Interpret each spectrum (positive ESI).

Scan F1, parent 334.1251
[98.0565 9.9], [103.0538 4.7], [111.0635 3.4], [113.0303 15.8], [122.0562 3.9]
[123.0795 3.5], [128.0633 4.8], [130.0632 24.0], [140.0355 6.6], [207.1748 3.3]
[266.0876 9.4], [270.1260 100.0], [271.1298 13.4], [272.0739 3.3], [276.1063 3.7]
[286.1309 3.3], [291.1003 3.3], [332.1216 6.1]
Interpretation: Ranked ion formulas (unconfirmed): C16H20N3O3S+ (77% of fragment height). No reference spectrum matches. Retention 375 s.

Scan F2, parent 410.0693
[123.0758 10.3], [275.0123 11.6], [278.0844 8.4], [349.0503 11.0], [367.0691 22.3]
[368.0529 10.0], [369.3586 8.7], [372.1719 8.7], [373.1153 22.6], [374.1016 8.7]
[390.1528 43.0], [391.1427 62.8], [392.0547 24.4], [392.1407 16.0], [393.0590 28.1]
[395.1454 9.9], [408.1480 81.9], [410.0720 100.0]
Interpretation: Precursor loses H2O to 392.0547. Formula: undetermined. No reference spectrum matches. Retention 360 s.

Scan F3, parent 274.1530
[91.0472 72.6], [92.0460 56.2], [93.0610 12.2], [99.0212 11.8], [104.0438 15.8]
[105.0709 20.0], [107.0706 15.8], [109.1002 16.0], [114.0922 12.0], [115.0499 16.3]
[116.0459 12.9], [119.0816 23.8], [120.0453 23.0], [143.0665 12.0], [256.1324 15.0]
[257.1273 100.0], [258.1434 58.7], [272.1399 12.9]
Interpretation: Precursor loses NH3 to 257.1273. Formula: undetermined. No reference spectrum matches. Retention 484 s.

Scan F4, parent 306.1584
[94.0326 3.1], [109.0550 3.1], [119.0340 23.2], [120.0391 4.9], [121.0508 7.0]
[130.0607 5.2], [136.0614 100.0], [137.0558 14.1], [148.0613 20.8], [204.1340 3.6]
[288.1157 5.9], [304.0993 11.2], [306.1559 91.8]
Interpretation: Ranked ion formulas (unconfirmed): C12H25N3O4P+ (65% of fragment height). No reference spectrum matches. Retention 501 s.

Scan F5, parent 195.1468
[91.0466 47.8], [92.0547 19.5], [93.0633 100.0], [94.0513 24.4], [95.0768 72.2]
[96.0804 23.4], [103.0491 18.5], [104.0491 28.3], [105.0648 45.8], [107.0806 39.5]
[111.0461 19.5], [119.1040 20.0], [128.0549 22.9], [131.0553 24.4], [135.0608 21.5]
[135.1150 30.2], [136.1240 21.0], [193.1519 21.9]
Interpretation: Formula: undetermined. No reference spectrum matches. Retention 513 s.

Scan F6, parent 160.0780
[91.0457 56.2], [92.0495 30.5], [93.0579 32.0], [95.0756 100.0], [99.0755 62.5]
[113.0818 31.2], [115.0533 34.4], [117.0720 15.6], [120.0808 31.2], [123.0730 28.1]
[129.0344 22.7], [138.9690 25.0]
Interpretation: Precursor loses CH5N to 129.0344, HNCO to 117.0720. Formula: undetermined. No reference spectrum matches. Retention 458 s.

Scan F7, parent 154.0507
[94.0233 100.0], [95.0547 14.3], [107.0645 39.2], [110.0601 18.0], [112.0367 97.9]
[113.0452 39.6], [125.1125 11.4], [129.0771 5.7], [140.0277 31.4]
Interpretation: Precursor loses CO2 to 110.0601. Ion C7H8NO3+, likely [M+H]+ of C7H7NO3; structure open. Some main peaks are unassigned, so the spectrum may be mixed. Retention 369 s.

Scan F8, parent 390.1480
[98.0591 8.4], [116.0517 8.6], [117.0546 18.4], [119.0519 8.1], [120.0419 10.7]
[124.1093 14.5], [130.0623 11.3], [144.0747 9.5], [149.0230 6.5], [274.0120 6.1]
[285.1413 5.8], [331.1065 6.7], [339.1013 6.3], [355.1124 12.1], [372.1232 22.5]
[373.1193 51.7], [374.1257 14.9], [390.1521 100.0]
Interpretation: Precursor loses NH3 to 373.1193, H2O + NH3 to 355.1124. Fragments with one fitting formula: 117.0546 C5H9O3+. Formula: undetermined. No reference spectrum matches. Retention 360 s.

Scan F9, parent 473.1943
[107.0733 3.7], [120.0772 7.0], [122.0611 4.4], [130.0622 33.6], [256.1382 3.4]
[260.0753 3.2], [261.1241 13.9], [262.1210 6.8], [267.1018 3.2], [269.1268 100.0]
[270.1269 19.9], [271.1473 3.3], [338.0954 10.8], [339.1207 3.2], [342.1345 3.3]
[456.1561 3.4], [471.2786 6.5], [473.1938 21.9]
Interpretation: Ranked ion formulas (unconfirmed): C24H29N2O8+ (89% of fragment height). Top candidate: [M+H]+ of C24H28N2O8. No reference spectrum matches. Retention 440 s.

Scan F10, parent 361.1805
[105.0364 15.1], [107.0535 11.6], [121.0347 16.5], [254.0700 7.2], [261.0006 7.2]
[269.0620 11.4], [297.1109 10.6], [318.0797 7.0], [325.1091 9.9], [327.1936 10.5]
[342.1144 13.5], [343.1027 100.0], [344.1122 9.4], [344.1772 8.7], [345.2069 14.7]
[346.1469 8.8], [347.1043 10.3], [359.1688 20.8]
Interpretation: Precursor loses H2S to 327.1936. Formula: undetermined. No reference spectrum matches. Retention 457 s.

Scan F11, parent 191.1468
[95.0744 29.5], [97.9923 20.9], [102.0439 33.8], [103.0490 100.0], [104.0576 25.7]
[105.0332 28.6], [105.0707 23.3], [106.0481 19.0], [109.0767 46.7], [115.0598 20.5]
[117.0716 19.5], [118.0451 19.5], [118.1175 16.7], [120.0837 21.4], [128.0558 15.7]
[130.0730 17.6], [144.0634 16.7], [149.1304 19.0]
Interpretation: Fragments with one fitting formula: 103.0490 C3H7N2O2+. Formula: undetermined. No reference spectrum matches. Retention 522 s.

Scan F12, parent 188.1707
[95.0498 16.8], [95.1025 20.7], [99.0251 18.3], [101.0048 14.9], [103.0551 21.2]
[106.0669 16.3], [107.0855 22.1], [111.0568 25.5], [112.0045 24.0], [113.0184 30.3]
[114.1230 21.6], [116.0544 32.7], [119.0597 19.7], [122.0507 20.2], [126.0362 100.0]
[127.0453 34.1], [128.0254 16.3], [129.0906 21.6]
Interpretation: Formula: undetermined. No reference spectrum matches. Retention 528 s.

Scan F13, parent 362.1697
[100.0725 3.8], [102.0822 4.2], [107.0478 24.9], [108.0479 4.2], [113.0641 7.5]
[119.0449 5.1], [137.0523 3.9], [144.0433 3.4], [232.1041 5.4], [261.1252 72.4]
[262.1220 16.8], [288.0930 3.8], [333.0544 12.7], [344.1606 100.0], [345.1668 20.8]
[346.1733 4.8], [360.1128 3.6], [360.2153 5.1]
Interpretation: Precursor loses H2O to 344.1606. Ranked ion formulas (unconfirmed): C19H22F2N3O2+ (82% of fragment height). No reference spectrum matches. Retention 335 s.

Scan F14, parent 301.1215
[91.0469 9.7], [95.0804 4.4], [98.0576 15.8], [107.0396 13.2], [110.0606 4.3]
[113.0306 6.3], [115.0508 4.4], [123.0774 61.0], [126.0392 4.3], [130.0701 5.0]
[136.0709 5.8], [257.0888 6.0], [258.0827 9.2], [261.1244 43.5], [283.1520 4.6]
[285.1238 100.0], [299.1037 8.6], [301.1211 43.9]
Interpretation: Best ion formula, uncertain: C19H18NaO2+. Retention 337 s.

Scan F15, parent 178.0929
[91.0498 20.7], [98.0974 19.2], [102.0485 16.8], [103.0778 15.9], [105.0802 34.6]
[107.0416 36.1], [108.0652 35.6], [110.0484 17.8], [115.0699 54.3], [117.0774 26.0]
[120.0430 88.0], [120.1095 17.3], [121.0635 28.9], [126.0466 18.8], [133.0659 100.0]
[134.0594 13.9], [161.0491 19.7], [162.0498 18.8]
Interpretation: Fragments with one fitting formula: 108.0652 C3H10NO3+. Formula: undetermined. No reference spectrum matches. Retention 396 s.

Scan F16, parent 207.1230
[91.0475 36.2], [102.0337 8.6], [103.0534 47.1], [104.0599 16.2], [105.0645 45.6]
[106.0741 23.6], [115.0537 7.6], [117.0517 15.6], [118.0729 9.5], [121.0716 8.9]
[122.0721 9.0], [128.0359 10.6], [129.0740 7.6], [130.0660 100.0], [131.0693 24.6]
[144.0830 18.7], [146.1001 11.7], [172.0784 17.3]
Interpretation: Formula: undetermined. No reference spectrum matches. Retention 408 s.

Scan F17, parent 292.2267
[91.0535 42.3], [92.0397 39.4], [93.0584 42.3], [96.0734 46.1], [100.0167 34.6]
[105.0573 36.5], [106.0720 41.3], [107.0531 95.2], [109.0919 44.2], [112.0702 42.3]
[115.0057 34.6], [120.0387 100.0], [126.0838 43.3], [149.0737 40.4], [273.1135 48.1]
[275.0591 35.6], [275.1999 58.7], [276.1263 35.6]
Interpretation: Precursor loses NH3 to 275.1999. Best ion formula, uncertain: C18H30NO2+. Some main peaks are unassigned, so the spectrum may be mixed. Retention 482 s.

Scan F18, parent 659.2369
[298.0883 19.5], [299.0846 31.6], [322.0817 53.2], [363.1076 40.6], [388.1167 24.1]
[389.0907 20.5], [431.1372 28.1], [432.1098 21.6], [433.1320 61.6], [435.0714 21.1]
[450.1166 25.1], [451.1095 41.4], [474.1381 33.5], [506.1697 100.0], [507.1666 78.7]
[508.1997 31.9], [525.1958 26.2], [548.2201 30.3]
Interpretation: Formula: undetermined. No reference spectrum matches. Retention 387 s.

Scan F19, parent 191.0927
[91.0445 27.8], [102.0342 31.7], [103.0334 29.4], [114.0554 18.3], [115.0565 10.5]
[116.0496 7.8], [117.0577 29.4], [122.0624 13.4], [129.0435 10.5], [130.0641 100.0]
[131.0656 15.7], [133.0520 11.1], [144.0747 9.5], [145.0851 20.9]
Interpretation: Precursor loses CH2O2 to 145.0851. Ranked ion formulas (unconfirmed): C9H11N4O+ (54% of fragment height). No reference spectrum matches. Retention 427 s.

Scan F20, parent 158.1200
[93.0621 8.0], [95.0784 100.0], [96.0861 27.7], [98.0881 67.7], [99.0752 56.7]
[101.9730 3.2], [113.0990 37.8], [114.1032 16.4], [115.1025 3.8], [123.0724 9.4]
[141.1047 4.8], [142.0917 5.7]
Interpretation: Precursor loses CH3NO to 113.0990. Best ion formula, uncertain: C8H16NO2+. A better scan would help confirm this. Some main peaks are unassigned, so the spectrum may be mixed. Retention 421 s.

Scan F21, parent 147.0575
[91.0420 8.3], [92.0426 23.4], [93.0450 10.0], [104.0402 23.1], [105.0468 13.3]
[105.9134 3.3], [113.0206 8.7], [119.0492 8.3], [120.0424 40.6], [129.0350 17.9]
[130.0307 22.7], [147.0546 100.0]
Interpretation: Precursor loses NH3 to 130.0307, C2H2O to 105.0468. Formula: undetermined. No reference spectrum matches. Retention 367 s.

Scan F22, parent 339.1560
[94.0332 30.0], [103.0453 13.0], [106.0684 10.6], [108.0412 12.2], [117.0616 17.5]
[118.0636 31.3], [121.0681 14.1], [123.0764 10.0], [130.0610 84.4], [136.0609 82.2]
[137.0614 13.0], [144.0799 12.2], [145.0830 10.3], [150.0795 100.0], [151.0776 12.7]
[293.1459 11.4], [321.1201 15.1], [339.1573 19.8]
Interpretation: Ranked ion formulas (unconfirmed): C13H27N2O6S+ (85% of fragment height). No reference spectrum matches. Retention 434 s.

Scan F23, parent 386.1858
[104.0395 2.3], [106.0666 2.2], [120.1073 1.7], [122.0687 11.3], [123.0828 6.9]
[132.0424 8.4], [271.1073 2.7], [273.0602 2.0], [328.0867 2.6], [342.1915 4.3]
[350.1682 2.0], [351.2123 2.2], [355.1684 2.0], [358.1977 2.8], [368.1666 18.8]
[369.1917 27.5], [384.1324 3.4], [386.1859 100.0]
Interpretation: Best ion formula, uncertain: C19H24N5O4+. A better scan would help confirm this. Retention 496 s.

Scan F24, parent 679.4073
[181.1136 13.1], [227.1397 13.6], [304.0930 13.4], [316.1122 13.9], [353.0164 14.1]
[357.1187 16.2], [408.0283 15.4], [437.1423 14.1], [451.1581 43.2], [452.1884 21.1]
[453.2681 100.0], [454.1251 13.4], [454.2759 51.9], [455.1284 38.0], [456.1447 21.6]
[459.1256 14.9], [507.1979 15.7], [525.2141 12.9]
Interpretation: Formula: undetermined. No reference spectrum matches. Retention 386 s.

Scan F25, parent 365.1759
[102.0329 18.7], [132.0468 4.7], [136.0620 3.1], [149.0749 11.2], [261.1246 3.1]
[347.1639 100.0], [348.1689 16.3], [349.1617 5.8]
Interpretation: Precursor loses H2O to 347.1639. Ranked ion formulas (unconfirmed): C15H29N2O6S+ (89% of fragment height). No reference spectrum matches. Retention 423 s.

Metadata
Organisms in the study include: Salinispora, Pseudomonas stutzeri, Pseudomonas plecoglossicida, Bacillus velezensis
Instrument: micrOTOF-Q II
Preparation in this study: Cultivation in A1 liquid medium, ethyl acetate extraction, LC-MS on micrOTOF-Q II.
Material: culture extract
Medium: A1 liquid medium
Extract: ethyl acetate
Data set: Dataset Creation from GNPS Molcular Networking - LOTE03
